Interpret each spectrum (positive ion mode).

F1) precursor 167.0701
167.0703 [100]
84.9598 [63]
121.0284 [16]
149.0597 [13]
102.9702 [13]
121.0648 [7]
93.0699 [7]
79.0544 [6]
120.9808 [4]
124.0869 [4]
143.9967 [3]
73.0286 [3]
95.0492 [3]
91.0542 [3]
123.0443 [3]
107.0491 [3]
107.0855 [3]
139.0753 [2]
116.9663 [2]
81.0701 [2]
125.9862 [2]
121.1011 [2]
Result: C9H11O3+; most likely C9H10O3 as [M+H]+. No structure assigned. RT = 85 s

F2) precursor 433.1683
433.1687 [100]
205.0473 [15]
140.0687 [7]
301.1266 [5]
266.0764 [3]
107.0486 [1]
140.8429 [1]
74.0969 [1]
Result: Ion formula probably C17H30NaO11+. This ion alone may not settle the call. RT = 85 s.
Assigned peaks: 433.1687 precursor; 301.1266 C12H22NaO7+ (loss of C5H8O4); 107.0486 C7H7O+

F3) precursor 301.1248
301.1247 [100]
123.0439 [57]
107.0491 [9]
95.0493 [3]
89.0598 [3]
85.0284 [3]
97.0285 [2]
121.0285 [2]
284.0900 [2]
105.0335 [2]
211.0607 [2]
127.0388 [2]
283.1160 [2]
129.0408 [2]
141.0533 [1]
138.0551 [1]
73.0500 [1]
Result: Ion formula probably C12H22NaO7+. This ion alone may not settle the call. RT = 86 s.
Assigned peaks: 301.1247 precursor; 123.0439 C7H7O2+ (loss of C5H15NaO5); 107.0491 C7H7O+ (loss of C5H15NaO6); 97.0285 C5H5O2+; 95.0493 C6H7O+; 89.0598 C4H9O2+; 85.0284 C4H5O2+

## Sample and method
Species: Mus musculus
Mass spectrometer: Q Exactive
Study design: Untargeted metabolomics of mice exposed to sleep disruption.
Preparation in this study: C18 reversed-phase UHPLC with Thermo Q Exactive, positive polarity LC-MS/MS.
Treatment: sleep disruption (group not specified)
Method: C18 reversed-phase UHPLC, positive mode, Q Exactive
Strain: C57BL/6N
Dataset: ONR MouseStudy
MassIVE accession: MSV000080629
